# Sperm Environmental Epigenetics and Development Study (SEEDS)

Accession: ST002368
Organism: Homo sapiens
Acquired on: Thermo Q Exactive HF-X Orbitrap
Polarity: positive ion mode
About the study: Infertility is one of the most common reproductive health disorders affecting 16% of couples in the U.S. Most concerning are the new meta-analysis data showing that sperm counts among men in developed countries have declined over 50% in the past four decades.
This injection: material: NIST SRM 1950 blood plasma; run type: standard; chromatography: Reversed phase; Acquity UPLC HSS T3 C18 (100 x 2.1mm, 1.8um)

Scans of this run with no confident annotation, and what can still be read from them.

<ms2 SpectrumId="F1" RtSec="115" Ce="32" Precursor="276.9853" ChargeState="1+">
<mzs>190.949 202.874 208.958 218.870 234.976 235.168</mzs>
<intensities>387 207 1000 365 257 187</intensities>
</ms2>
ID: Likely inorganic or metal-containing ion. Confidence 0.80.

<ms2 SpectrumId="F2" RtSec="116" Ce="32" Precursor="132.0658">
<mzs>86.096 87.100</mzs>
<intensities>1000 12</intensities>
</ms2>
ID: Best ion formula, uncertain: C5H10NO3+. Some main peaks are unassigned, so the spectrum may be mixed. The spectrum may be mixed.

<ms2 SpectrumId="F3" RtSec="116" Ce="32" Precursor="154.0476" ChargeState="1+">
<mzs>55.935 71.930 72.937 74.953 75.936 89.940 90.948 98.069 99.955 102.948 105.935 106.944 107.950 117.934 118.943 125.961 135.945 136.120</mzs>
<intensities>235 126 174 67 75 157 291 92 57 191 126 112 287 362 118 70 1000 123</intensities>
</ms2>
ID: Likely inorganic or metal-containing ion. Confidence 0.80. The spectrum may be mixed.

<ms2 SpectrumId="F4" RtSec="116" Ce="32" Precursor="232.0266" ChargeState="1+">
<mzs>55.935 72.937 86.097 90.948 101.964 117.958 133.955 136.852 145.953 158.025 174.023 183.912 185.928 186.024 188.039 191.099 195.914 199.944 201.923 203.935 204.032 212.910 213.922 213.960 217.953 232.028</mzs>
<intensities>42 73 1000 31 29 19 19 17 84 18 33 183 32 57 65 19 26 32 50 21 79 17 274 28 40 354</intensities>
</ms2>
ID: Likely inorganic or metal-containing ion. Confidence 0.80. The spectrum may be mixed.

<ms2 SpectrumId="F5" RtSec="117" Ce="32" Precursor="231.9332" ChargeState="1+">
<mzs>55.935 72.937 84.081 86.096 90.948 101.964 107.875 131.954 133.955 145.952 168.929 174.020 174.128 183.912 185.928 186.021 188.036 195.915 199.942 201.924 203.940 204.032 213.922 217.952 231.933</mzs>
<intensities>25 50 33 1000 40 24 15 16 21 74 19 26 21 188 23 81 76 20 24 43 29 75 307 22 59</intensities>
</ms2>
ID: Likely iron adduct ion: FeC5H5N2O3Cl+. Confidence 0.73. The spectrum may be mixed.

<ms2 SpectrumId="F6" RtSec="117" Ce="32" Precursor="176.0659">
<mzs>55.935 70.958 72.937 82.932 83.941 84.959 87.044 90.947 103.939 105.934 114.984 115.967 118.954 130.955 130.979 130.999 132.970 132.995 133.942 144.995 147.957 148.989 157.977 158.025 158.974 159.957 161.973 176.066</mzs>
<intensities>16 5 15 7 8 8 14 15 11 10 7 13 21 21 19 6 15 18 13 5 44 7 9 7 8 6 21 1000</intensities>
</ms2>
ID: Likely inorganic or metal-containing ion. Confidence 0.80.

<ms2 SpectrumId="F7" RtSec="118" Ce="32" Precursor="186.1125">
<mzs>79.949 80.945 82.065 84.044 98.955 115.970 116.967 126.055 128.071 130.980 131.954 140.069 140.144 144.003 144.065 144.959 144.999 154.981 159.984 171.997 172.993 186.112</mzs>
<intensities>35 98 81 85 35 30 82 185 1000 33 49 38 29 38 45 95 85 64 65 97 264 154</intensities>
<ion>"" "" "C5H8N+" "C4H6NO+" "" "" "" "C6H8NO2+ (loss of C3H8O)" "C6H10NO2+ (loss of C3H6O)" "" "" "" "" "" "C6H10NO3+ (loss of C3H6)" "" "" "" "" "" "" "C9H16NO3+ (precursor)"</ion>
</ms2>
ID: C9H16NO3+; most likely C9H15NO3 as [M+H]+. No structure assigned. Class: Carboxylic acids and derivatives. Confidence 0.89.

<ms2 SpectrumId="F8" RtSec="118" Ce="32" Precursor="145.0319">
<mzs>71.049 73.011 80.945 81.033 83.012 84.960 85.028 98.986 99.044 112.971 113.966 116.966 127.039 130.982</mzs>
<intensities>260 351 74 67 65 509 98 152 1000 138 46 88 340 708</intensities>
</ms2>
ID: Low-mass fragments fit 99.044 C5H7O2+, 85.028 C4H5O2+, 81.033 C5H5O+, 71.049 C4H7O+. The spectrum may be mixed.

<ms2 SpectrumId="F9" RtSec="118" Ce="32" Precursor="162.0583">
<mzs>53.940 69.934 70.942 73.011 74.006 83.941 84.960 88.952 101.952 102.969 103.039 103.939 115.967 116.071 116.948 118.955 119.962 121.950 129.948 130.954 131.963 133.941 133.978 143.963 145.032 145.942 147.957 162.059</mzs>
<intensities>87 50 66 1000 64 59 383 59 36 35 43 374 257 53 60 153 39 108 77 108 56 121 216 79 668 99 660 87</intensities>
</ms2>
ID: Precursor loses NH3 to 145.032. Low-mass fragments fit 116.071 C5H10NO2+. The spectrum may be mixed.

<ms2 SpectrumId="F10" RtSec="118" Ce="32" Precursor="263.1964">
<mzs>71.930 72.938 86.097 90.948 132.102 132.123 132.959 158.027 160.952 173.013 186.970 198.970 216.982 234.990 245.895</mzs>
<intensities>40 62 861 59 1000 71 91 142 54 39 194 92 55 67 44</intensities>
<ion>"" "" "C5H12N+" "" "C6H14NO2+" "" "" "" "" "" "" "" "" "" ""</ion>
</ms2>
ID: Best ion formula, uncertain: C12H27N2O4+. Class: Carboxylic acids and derivatives. A better scan would help confirm this. Confidence 0.88.

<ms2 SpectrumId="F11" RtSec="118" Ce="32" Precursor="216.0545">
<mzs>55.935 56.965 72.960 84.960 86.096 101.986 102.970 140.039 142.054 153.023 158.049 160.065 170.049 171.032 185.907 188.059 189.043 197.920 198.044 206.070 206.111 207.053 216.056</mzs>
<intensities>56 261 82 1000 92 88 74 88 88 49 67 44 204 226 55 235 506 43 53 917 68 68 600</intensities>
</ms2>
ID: Likely calcium adduct ion: CaC7H14NO4+. Confidence 0.83.

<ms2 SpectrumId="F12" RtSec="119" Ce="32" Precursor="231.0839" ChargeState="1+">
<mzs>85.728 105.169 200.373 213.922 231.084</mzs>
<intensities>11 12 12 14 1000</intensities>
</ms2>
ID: Likely inorganic or metal-containing ion. A better scan would help confirm this. Confidence 0.78.

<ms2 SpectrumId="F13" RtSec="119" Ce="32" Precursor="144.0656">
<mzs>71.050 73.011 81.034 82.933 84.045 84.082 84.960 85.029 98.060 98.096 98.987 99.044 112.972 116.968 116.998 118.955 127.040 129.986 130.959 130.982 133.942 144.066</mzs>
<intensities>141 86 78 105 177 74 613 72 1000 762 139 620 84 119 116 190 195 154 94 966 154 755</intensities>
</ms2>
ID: Composition C6H10NO3+; not identified further. A better scan would help confirm this.

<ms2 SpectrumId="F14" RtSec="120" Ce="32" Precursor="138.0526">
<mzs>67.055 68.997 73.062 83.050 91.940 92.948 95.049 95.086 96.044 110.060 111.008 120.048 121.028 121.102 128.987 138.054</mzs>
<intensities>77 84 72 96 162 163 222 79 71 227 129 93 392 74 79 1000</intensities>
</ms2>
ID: Low-mass fragments fit 96.044 C5H6NO+, 83.050 C5H7O+, 67.055 C5H7+. The spectrum may be mixed.

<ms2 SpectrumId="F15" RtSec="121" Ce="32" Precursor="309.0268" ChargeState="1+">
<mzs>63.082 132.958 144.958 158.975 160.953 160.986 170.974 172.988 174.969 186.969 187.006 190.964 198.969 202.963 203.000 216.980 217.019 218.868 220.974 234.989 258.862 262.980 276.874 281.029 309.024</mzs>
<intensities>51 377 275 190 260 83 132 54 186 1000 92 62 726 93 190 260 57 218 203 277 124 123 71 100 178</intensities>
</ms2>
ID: Likely inorganic or metal-containing ion. Confidence 0.80.

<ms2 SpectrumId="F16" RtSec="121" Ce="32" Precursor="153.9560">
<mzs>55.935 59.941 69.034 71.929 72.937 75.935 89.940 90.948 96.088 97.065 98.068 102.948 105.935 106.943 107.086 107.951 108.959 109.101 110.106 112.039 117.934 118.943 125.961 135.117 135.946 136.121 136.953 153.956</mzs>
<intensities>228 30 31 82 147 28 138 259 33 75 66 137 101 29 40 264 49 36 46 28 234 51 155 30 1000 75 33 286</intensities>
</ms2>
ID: Likely inorganic or metal-containing ion. Confidence 0.80. The spectrum may be mixed.

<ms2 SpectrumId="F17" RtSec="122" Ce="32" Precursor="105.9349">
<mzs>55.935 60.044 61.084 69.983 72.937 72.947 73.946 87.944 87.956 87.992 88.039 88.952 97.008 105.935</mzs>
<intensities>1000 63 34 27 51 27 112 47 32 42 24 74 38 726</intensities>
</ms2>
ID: Likely inorganic or metal-containing ion. Confidence 0.80.

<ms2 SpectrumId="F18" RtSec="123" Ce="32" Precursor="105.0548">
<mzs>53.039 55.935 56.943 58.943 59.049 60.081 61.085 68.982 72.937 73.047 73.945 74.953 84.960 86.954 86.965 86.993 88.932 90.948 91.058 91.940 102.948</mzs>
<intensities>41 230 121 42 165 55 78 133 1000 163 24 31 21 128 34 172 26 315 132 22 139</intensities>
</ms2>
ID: Best ion formula, uncertain: C4H9O3+. Some main peaks are unassigned, so the spectrum may be mixed. The spectrum may be mixed.

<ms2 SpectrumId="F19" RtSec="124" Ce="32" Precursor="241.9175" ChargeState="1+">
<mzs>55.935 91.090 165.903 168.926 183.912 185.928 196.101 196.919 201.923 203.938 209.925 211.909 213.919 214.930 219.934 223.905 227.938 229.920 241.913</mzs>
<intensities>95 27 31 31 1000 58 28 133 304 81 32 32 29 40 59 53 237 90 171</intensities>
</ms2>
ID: Likely inorganic or metal-containing ion. Confidence 0.80. The spectrum may be mixed.
